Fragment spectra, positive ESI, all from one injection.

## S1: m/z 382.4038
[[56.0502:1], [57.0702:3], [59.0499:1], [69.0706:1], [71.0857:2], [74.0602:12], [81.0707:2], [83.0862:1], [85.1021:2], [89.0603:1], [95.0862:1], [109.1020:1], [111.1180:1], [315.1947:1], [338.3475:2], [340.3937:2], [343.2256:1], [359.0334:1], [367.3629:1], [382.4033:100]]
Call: Not annotated. RT 356 s.

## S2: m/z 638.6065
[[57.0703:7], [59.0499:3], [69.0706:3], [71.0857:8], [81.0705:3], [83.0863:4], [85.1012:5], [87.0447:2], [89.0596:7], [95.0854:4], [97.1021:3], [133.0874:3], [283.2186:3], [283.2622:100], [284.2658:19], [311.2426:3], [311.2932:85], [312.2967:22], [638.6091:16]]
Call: Unknown. RT 357 s.

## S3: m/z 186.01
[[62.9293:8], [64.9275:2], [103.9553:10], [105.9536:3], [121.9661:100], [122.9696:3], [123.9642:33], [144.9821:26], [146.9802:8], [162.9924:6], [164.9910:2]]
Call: Likely inorganic or metal-containing ion. RT 361 s.

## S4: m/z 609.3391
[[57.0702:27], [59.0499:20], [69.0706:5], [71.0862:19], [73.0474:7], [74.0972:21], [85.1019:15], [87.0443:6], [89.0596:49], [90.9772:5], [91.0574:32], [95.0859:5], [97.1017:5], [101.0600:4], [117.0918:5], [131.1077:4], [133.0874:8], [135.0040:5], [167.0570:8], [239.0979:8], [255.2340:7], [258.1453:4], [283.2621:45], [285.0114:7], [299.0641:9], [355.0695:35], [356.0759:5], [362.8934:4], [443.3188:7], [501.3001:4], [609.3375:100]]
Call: No confident match or formula. RT 361 s.

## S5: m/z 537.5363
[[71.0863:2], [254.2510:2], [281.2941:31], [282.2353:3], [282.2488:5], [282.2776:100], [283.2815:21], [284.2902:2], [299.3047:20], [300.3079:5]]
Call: Unknown. RT 364 s.

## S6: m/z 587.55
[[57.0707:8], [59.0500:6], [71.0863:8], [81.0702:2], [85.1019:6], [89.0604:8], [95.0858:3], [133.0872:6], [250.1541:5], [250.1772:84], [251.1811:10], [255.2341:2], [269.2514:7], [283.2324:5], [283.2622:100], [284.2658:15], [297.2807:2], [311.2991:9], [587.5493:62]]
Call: Not annotated. RT 364 s.

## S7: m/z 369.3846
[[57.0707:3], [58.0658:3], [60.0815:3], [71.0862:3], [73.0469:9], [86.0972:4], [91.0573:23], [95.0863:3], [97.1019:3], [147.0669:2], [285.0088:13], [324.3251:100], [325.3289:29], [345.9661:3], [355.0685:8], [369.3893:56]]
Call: No annotation. RT 366 s.

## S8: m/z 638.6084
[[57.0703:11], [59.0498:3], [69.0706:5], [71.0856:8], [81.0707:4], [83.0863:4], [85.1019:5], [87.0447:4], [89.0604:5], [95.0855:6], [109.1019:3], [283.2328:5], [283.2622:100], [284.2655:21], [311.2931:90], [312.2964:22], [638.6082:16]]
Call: Not annotated. RT 367 s.

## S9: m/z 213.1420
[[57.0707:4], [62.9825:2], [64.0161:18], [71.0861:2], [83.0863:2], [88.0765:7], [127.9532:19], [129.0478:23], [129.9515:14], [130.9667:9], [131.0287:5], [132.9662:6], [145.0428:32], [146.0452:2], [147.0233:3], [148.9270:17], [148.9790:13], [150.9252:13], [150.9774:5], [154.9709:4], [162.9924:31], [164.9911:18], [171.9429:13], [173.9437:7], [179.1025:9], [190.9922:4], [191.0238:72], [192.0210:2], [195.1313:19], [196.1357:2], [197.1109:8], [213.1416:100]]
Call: No confident match or formula. RT 368 s.

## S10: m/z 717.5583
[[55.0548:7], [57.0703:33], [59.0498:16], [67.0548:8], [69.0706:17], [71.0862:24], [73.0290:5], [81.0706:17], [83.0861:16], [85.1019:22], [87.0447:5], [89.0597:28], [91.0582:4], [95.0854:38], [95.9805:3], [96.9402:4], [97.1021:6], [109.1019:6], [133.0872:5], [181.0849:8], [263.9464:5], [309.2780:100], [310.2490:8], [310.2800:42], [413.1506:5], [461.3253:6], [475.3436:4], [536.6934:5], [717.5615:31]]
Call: Not annotated. RT 368 s.

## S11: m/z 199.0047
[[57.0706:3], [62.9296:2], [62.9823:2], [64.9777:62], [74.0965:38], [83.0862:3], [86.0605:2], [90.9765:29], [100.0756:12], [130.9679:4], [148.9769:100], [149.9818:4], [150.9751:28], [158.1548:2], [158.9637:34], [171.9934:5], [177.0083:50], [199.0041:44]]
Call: Likely inorganic or metal-containing ion. RT 369 s.

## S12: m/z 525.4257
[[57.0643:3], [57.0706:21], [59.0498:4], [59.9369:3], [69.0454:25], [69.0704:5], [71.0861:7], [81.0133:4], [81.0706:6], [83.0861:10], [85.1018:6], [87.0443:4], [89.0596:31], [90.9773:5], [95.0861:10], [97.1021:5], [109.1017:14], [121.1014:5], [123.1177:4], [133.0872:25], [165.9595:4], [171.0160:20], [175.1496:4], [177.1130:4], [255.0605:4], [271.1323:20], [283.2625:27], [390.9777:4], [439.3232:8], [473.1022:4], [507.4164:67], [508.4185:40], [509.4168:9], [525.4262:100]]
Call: Not annotated. RT 371 s.

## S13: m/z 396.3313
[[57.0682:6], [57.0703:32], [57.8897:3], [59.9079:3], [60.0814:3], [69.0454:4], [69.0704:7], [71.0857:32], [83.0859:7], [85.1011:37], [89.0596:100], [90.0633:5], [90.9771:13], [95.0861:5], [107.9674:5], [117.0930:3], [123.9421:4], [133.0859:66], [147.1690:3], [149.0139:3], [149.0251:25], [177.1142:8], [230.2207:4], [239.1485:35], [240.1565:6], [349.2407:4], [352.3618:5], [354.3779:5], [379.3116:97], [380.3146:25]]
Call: No annotation. RT 372 s.

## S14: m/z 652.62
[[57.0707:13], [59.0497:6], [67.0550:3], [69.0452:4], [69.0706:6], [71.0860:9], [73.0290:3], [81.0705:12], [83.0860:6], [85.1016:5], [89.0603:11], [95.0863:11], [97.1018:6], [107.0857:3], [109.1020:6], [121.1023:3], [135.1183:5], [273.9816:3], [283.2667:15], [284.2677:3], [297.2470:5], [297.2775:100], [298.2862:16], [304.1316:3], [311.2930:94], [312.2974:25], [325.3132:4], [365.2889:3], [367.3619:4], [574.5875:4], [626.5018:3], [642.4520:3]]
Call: No confident match or formula. RT 373 s.

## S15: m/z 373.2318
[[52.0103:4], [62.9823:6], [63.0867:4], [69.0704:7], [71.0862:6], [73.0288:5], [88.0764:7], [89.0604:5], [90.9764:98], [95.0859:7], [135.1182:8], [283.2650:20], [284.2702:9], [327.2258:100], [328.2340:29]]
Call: Unassigned. RT 374 s.

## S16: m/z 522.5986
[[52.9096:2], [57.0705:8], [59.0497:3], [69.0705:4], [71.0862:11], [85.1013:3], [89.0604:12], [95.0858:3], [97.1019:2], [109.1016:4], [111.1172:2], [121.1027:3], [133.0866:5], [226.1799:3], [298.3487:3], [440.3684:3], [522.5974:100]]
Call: No annotation. RT 374 s.

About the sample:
Mass spectrometer: Q Exactive
Preparation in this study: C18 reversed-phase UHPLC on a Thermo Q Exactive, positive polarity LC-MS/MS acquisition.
Run details: method: C18 RP-UHPLC, positive mode, Q Exactive; run type: pooled QC
Project: ONR HumanStudy
